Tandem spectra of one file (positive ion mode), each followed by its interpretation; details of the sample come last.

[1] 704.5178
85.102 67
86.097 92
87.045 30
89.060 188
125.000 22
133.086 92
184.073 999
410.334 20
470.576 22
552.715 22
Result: By mass alone: 89.060 C4H9O2+, 86.097 C5H12N+, 85.102 C6H13+. Commonly read as 89.060 (polyethylene glycol unit), though other structures fit. No confident formula. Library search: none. It comes off at 86 s.

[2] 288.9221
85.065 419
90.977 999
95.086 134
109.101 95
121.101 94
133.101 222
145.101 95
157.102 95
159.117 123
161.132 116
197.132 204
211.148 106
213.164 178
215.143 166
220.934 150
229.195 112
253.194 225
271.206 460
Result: By mass alone: 85.065 C5H9O+. No confident formula. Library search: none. It comes off at 87 s.

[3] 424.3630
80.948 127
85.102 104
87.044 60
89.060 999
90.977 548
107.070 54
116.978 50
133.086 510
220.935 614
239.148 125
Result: Likely Laureth-5, CCCCCCCCCCCCOCCOCCOCCOCCOCCO or a close isomer (C22H46O6, [M+NH4]+). Class: Organooxygen compounds. It comes off at 89 s.
Peak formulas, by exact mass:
107.070 C4H11O3+
87.044 C4H7O2+
85.102 C6H13+
Structure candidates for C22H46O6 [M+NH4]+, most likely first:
23% Laureth-5, CCCCCCCCCCCCOCCOCCOCCOCCOCCO
17% CCCCCCCCCCC(C)OCCOCCOCCOCCOCCO
9% CCCCCCCCCC(CC)OCCOCCOCCOCCOCCO
4% CCCCCCCC(CCCC)OCCOCCOCCOCCOCCO
47% something else

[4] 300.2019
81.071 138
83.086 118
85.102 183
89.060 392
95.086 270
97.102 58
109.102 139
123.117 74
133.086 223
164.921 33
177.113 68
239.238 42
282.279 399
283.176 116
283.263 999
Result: Ion formula probably C12H30NO7+. This spectrum alone may not be enough to confirm it. It comes off at 90 s.
Peak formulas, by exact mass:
283.176 C12H27O7+
133.086 C6H13O3+
123.117 C9H15+
109.102 C8H13+
97.102 C7H13+
95.086 C7H11+
89.060 C4H9O2+
85.102 C6H13+
83.086 C6H11+
81.071 C6H9+
Structure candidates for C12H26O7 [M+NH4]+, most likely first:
33% Hexaethylene glycol, OCCOCCOCCOCCOCCOCCO
7% CC(O)OCCOCCOCCOCCOCCO
60% something else

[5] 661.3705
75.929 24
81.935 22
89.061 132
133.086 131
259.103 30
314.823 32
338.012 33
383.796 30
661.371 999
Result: By mass alone: 133.086 C6H13O3+, 89.061 C4H9O2+. Commonly read as 133.086 (polyethylene glycol unit), 89.061 (polyethylene glycol unit), though other structures fit. No confident formula. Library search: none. It comes off at 92 s.

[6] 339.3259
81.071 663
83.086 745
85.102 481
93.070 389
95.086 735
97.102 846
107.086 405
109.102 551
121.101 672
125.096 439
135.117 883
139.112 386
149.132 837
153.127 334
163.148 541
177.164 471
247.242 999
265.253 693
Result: The ion is C22H43O2+. Class: Fatty Acyls. It comes off at 102 s.
Peak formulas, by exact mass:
265.253 C18H33O+
177.164 C13H21+
163.148 C12H19+
153.127 C10H17O+
149.132 C11H17+
139.112 C9H15O+
135.117 C10H15+
125.096 C8H13O+
121.101 C9H13+
109.102 C8H13+
107.086 C8H11+
97.102 C7H13+
95.086 C7H11+
93.070 C7H9+
85.102 C6H13+
83.086 C6H11+
81.071 C6H9+

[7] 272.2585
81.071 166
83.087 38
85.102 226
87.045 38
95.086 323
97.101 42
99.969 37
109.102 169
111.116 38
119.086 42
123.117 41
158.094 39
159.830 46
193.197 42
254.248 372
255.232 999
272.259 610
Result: [M+H]+ of C16H33NO2; a weak lead is Myristoyl Ethanolamide, CCCCCCCCCCCCCC(=O)NCCO or something close to it. Class: Organonitrogen compounds. It comes off at 118 s.
Peak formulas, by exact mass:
272.259 precursor
254.248 C16H32NO+
123.117 C9H15+
119.086 C9H11+
109.102 C8H13+
97.101 C7H13+
95.086 C7H11+
85.102 C6H13+
81.071 C6H9+
Structure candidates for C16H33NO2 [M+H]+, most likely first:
64% Myristoyl Ethanolamide, CCCCCCCCCCCCCC(=O)NCCO
8% N-(3-hydroxypropyl)tridecanamide, CCCCCCCCCCCCC(=O)NCCCO
28% something else

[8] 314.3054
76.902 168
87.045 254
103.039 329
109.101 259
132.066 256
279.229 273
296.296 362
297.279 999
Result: Ion C19H40NO2+, likely [M+H]+ of C19H39NO2; structure open. It comes off at 120 s.

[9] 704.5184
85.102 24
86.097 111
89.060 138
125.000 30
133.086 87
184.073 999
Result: By mass alone: 89.060 C4H9O2+, 86.097 C5H12N+. No confident formula. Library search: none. It comes off at 121 s.

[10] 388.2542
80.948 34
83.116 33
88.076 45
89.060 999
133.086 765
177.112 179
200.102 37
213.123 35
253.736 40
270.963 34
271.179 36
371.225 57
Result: Likely Octaethylene glycol, OCCOCCOCCOCCOCCOCCOCCOCCO (C16H34O9, [M+NH4]+). Class: Organooxygen compounds. It comes off at 122 s.
Peak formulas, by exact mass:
177.112 C8H17O4+ (piece *CCOCCOCCOCCO)
133.086 C6H13O3+ (piece *CCOCCOCCO)
89.060 C4H9O2+ (piece *CCOCCO)
Structure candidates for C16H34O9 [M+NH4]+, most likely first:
90% Octaethylene glycol, OCCOCCOCCOCCOCCOCCOCCOCCO
10% something else

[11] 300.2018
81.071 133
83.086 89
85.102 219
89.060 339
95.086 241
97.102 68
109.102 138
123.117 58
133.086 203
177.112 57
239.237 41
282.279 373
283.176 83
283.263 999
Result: Ion formula probably C12H30NO7+. This spectrum alone may not be enough to confirm it. It comes off at 122 s.

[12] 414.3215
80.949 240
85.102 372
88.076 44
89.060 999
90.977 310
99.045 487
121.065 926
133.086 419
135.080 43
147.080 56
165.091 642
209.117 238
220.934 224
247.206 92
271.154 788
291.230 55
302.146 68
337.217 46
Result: Ion C23H44NO5+, likely [M+NH4]+ of C23H40O5; structure open. It comes off at 126 s.
Peak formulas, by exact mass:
165.091 C10H13O2+
147.080 C10H11O+
121.065 C8H9O+
99.045 C5H7O2+
85.102 C6H13+
Structure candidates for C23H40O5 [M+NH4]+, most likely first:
30% CCCCCCC(C)(C)c1ccc(OCCOCCOCCOCCO)cc1
70% something else

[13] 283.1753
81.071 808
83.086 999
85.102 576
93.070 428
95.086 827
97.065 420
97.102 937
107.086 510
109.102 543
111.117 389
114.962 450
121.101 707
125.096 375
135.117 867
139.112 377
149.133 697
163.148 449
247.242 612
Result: Likely Hexaethylene glycol, OCCOCCOCCOCCOCCOCCO (C12H26O7, [M+H]+). It comes off at 128 s.
Peak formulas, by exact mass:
149.133 C11H17+
139.112 C9H15O+
135.117 C10H15+
125.096 C8H13O+
121.101 C9H13+
111.117 C8H15+
109.102 C8H13+
107.086 C8H11+
97.102 C7H13+
97.065 C6H9O+
95.086 C7H11+
93.070 C7H9+
85.102 C6H13+
83.086 C6H11+
81.071 C6H9+
Structure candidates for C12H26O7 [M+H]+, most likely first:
85% Hexaethylene glycol, OCCOCCOCCOCCOCCOCCO
15% something else

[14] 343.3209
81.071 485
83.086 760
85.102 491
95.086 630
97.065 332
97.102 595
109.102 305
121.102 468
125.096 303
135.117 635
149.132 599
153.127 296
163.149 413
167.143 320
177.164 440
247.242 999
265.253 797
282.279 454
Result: Ion C21H43O3+, likely [M+H]+ of C21H42O3; structure open. Class: Fatty Acyls. It comes off at 128 s.
Peak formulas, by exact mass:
177.164 C13H21+
167.143 C11H19O+
163.149 C12H19+
153.127 C10H17O+
149.132 C11H17+
135.117 C10H15+
125.096 C8H13O+
121.102 C9H13+
109.102 C8H13+
97.102 C7H13+
97.065 C6H9O+
95.086 C7H11+
85.102 C6H13+
83.086 C6H11+
81.071 C6H9+

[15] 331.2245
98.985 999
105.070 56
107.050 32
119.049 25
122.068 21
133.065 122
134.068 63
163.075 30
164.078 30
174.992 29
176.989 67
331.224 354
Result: Ion formula probably C19H32NaO3+. This ion alone may not settle the call. It comes off at 130 s.
Peak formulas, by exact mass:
331.224 precursor
133.065 C9H9O+
105.070 C8H9+

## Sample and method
Sample origin: Homo sapiens
Acquired on: Exactive (Thermo Scientific)
Preparation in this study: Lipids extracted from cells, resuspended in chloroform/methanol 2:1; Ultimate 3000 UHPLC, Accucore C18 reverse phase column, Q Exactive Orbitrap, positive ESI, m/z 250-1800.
Material: hepatoma cells
Strain: HepG2
Extract: chloroform/methanol
Treatment: palmitate
Title: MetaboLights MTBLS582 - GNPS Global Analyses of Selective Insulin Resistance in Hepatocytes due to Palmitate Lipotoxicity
